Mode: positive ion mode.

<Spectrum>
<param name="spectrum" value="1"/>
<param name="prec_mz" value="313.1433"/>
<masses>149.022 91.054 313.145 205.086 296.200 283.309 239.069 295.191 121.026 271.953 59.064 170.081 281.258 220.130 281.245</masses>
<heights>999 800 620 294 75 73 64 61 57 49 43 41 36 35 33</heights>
<ann>"C8H5O3+" "C7H7+" "C19H21O4+ (precursor)" "C12H13O3+" "" "" "C15H11O3+ (C4H10O lost)" "" "" "" "" "" "" "" ""</ann>
</Spectrum>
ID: Best ion formula, uncertain: C19H21O4+. Another ion of the same compound would help confirm this. Estimated probability 0.60. RT 2.4 min.

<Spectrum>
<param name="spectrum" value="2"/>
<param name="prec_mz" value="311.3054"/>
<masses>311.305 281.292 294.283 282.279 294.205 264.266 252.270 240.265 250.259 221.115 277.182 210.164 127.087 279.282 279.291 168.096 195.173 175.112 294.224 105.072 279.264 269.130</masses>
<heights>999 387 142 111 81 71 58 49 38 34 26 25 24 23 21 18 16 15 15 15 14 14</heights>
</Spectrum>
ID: The ion is C19H39N2O+. This scan alone may not settle the call. RT 2.5 min.

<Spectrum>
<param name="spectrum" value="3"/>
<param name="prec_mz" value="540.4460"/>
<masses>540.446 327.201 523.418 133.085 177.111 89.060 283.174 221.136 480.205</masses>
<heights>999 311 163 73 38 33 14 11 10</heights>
<ann>"C28H62NO8+ (precursor)" "C14H31O8+" "C28H59O8+ (NH3 lost)" "" "" "" "C12H27O7+" "" ""</ann>
</Spectrum>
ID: C28H62NO8+; most likely C28H58O8 as [M+NH4]+. No structure assigned. Estimated probability 0.87. RT 2.5 min.
Structure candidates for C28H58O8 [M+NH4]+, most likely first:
  0.26 CCCCCCCCCCCCCCOCCOCCOCCOCCOCCOCCOCCO
  0.06 CCCCCCCCCCCCC(C)OCCOCCOCCOCCOCCOCCOCCO (in silico)
  0.68 not listed

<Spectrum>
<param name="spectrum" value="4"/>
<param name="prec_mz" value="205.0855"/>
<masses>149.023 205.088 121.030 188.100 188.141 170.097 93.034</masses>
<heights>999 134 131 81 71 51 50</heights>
<ann>"C8H5O3+ from *C(=O)c1ccccc1C(=O)O" "" "" "" "" "" "C6H5O+"</ann>
</Spectrum>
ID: Likely Monobutyl phthalate, CCCCOC(=O)c1ccccc1C(=O)O (C12H14O4, [M+H-H2O]+). Estimated probability 0.79. RT 2.5 min.
Structure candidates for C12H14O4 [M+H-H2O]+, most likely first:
  0.79 Monobutyl phthalate, CCCCOC(=O)c1ccccc1C(=O)O
  0.21 not listed

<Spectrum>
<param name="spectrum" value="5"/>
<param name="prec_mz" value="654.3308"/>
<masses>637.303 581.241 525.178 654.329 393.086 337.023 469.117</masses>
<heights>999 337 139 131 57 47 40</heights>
<ann>"C33H51O8P2+ (NH3 lost)" "C29H43O8P2+ (C4H11N lost)" "C25H35O8P2+" "C33H54NO8P2+ (precursor)" "C15H23O8P2+" "" "C21H27O8P2+"</ann>
</Spectrum>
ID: Tentatively CC(C)(C)c1ccc(OP2(=O)OCC3(CO2)COP(=O)(Oc2ccc(C(C)(C)C)cc2C(C)(C)C)OC3)c(C(C)(C)C)c1 (C33H50O8P2, [M+NH4]+). Estimated probability 0.63. RT 2.5 min.
Structure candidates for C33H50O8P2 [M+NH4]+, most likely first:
  0.63 CC(C)(C)c1ccc(OP2(=O)OCC3(CO2)COP(=O)(Oc2ccc(C(C)(C)C)cc2C(C)(C)C)OC3)c(C(C)(C)C)c1
  0.37 not listed

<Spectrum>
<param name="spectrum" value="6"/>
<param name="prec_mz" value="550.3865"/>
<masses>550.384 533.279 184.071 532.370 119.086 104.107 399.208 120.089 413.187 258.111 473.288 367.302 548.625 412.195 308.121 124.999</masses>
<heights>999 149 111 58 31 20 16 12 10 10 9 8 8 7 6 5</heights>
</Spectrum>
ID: The ion is C28H57NO7P+. RT 2.6 min.

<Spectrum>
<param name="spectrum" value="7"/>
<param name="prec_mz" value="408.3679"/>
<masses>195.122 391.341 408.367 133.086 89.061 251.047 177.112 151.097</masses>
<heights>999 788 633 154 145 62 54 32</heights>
<ann>"C8H19O5+" "C22H47O5+ (NH3 lost)" "C22H50NO5+ (precursor)" "" "" "" "" ""</ann>
</Spectrum>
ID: Tentatively 2-[2-[2-(2-tetradecoxyethoxy)ethoxy]ethoxy]ethanol, CCCCCCCCCCCCCCOCCOCCOCCOCCO or a related isomer (C22H46O5, [M+NH4]+). Likely class: Organooxygen compounds. Estimated probability 0.51. RT 2.6 min.
Structure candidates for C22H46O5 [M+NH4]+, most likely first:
  0.51 2-[2-[2-(2-tetradecoxyethoxy)ethoxy]ethoxy]ethanol, CCCCCCCCCCCCCCOCCOCCOCCOCCO
  0.49 not listed

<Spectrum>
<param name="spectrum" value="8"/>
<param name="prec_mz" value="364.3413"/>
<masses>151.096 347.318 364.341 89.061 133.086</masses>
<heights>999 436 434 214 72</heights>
<ann>"C6H15O4+" "" "C20H46NO4+ (precursor)" "" ""</ann>
</Spectrum>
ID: Likely 2-[2-(2-tetradecoxyethoxy)ethoxy]ethanol, CCCCCCCCCCCCCCOCCOCCOCCO or a close isomer (C20H42O4, [M+NH4]+). Likely class: Organooxygen compounds. Estimated probability 0.72. RT 2.7 min.
Structure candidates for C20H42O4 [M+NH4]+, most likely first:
  0.72 2-[2-(2-tetradecoxyethoxy)ethoxy]ethanol, CCCCCCCCCCCCCCOCCOCCOCCO
  0.28 not listed

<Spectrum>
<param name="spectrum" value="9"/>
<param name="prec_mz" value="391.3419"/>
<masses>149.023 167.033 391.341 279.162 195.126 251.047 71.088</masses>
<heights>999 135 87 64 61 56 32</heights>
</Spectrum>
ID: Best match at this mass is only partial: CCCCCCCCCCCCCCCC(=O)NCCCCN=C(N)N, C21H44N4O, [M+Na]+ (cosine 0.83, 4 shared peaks). No formula scored well. RT 2.7 min.

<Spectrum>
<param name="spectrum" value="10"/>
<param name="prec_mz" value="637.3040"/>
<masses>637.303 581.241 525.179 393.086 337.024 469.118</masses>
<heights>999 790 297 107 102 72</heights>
<ann>"C33H51O8P2+ (precursor)" "C29H43O8P2+ (C4H8 lost)" "C25H35O8P2+" "C15H23O8P2+" "" "C21H27O8P2+"</ann>
</Spectrum>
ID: Best ion formula, uncertain: C33H51O8P2+. Another ion of the same compound would help confirm this. Estimated probability 0.76. RT 2.7 min.

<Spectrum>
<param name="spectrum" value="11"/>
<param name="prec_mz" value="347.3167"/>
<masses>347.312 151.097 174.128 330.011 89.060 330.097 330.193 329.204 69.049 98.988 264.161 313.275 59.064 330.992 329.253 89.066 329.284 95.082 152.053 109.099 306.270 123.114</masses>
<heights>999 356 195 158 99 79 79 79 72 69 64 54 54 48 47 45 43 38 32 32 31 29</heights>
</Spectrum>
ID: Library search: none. No formula scored well. Fragments with one fitting formula: 174.128 C12H16N+, 89.060 C4H9O2+. Often a marker: 89.060 (polyethylene glycol unit); isomers are possible. RT 2.7 min.

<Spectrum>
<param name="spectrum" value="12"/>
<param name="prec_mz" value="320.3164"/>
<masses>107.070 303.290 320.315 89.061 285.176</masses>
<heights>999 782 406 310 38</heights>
<ann>"C4H11O3+" "C18H39O3+ (NH3 lost)" "C18H42NO3+ (precursor)" "" ""</ann>
</Spectrum>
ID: Tentatively 2-(2-tetradecoxyethoxy)ethanol, CCCCCCCCCCCCCCOCCOCCO or a related isomer (C18H38O3, [M+NH4]+). Estimated probability 0.62. RT 2.8 min.
Structure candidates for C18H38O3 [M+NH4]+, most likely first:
  0.62 2-(2-tetradecoxyethoxy)ethanol, CCCCCCCCCCCCCCOCCOCCO
  0.38 not listed

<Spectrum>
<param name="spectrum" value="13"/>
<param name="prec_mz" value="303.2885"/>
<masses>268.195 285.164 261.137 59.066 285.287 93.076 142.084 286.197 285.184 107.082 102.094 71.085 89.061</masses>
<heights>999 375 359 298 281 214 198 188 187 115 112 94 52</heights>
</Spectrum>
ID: Best ion formula, uncertain: C18H39O3+. Another ion of the same compound would help confirm this. RT 2.8 min.

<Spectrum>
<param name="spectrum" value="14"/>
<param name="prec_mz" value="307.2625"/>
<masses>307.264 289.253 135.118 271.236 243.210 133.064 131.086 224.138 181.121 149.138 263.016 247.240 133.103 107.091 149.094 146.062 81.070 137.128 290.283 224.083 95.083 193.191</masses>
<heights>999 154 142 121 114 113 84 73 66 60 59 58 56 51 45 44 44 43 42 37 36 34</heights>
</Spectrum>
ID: The ion is C20H35O2+. RT 2.8 min.

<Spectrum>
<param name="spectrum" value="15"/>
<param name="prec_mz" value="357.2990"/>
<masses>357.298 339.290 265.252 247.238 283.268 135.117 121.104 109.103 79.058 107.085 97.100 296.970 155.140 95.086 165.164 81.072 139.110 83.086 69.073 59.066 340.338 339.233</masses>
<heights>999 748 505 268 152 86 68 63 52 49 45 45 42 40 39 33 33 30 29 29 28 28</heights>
<ann>"C21H41O4+ (precursor)" "C21H39O3+ (H2O lost)" "C18H33O+ (C3H8O3 lost)" "" "" "C10H15+" "" "" "" "C8H11+" "C7H13+" "" "" "C7H11+" "C12H21+" "" "" "C6H11+" "" "" "" ""</ann>
</Spectrum>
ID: C21H41O4+; most likely C21H40O4 as [M+H]+. No structure assigned. This scan alone may not settle the call. Estimated probability 0.92. RT 2.9 min.

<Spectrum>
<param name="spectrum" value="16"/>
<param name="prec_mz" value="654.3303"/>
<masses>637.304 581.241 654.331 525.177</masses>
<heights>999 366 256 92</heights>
<ann>"C33H51O8P2+ (NH3 lost)" "C29H43O8P2+ (C4H11N lost)" "C33H54NO8P2+ (precursor)" "C25H35O8P2+"</ann>
</Spectrum>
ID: Tentatively CC(C)(C)c1ccc(OP2(=O)OCC3(CO2)COP(=O)(Oc2ccc(C(C)(C)C)cc2C(C)(C)C)OC3)c(C(C)(C)C)c1 (C33H50O8P2, [M+NH4]+). This scan alone may not settle the call. Estimated probability 0.57. RT 2.9 min.
Structure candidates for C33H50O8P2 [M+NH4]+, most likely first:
  0.57 CC(C)(C)c1ccc(OP2(=O)OCC3(CO2)COP(=O)(Oc2ccc(C(C)(C)C)cc2C(C)(C)C)OC3)c(C(C)(C)C)c1
  0.43 not listed

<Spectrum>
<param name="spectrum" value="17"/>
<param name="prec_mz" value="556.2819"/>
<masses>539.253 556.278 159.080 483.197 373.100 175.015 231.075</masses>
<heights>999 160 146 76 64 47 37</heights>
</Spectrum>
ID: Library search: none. Formula candidates: C30H42N3O5S+ 0.26. RT 2.9 min.

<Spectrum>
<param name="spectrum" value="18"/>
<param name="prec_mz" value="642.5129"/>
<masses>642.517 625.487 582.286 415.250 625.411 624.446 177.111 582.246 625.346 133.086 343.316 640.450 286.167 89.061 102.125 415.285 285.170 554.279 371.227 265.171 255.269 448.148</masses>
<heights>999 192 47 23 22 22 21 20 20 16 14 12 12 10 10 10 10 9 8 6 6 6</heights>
<ann>"C33H72NO10+ (precursor)" "C33H69O10+ (NH3 lost)" "" "" "" "" "C8H17O4+" "" "" "C6H13O3+" "" "" "" "" "" "" "C15H25O5+" "" "" "" "" ""</ann>
</Spectrum>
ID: Best ion formula, uncertain: C33H72NO10+. This spectrum alone may not be enough to confirm it. Estimated probability 0.55. RT 2.9 min.
Structure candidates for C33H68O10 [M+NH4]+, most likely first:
  0.21 CCCCCCCCCCCCCCCOCCOCCOCCOCCOCCOCCOCCOCCOCCO
  0.79 not listed

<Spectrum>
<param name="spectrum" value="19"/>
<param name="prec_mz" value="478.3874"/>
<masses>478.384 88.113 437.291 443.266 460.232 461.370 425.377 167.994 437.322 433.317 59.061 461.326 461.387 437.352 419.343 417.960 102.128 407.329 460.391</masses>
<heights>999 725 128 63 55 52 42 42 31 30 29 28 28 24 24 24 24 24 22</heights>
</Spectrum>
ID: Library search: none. Formula candidates: C29H52NO4+ 0.13. Fragments with one fitting formula: 88.113 C5H14N+. RT 2.9 min.

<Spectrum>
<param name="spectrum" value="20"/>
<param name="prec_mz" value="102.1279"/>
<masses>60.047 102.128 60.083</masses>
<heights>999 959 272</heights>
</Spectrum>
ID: Best ion formula, uncertain: C6H16N+. RT 3.0 min.

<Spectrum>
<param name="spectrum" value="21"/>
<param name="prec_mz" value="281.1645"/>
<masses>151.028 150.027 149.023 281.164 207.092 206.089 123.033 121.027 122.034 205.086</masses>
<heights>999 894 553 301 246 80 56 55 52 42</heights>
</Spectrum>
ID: Best ion formula, uncertain: C16H23O4+. The selected precursor is its M+2 isotope peak. RT 3.0 min.

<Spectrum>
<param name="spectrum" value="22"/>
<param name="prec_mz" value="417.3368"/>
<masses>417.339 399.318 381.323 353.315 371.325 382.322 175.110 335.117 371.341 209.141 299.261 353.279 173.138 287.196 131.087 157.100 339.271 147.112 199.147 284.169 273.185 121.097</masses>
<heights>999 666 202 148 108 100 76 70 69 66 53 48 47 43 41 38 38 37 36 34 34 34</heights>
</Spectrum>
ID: The ion is C27H45O3+. This scan alone may not settle the call. RT 3.0 min.

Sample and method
Species: Homo sapiens
Study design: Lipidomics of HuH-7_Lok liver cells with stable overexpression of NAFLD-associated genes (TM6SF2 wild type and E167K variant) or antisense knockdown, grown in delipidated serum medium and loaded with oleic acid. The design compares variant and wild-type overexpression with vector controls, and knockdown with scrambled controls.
Genotype: scrambled control
Material: cells
Time: 24 hours
Treatment: BSA-oleic acid
Method: positive mode QTOF
Strain: HuH-7_Lok
Medium: delipidated serum DMEM
Dose: 200 uM
Study: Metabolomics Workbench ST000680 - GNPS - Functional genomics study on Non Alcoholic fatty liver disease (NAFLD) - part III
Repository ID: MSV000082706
